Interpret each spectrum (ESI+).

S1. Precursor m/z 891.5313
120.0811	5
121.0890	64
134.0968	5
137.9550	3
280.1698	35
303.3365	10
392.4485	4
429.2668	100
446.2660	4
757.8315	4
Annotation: Ion formula probably C58H71N2O6+. This ion alone may not settle the call. Confidence 0.68. Observed at 5.3 min.
Peaks: 429.2668: C29H35NO2+•; 280.1698: C19H22NO+; 134.0968: C9H12N+; 121.0890: C8H11N+•; 120.0811: C8H10N+

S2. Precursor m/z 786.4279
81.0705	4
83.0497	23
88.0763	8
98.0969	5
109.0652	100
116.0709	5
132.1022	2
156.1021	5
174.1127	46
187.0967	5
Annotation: Ion C39H64NO15+, likely [M+H]+ of C39H63NO15; structure open. Class: Carboxylic acids and derivatives. Confidence 1.00. Observed at 5.3 min.
Possible structures for C39H63NO15 [M+H]+ (probability): Leucomycin A8, COC1C(OC(C)=O)CC(=O)OC(C)CC=CC=CC(O)C(C)CC(CC=O)C1OC1OC(C)C(OC2CC(C)(O)C(OC(C)=O)C(C)O2)C(N(C)C)C1O: 30%; COC1C(O)CC(=O)OC(C)CC=CC=CC(OC(C)=O)C(C)CC(CC=O)C1OC1OC(C)C(OC2CC(C)(O)C(OC(C)=O)C(C)O2)C(N(C)C)C1O: 6%; none of these: 64%
Peaks: 187.0967: C9H15O4+; 174.1127: C8H16NO3+; 156.1021: C8H14NO2+; 116.0709: C5H10NO2+; 109.0652: C7H9O+; 98.0969: C6H12N+; 88.0763: C4H10NO+; 83.0497: C5H7O+

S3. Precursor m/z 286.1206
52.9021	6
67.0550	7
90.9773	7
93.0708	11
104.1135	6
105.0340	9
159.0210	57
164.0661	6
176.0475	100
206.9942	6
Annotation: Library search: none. Tentative formulas, best first: C13H21NO4P+ (53% of fragment height). Observed at 5.3 min.

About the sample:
MS platform: Q Exactive HF
Preparation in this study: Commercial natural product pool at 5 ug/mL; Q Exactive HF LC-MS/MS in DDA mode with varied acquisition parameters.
Material: commercial natural products pool
Method: DDA, apex trigger on
Dose: 5 ug/mL
Project: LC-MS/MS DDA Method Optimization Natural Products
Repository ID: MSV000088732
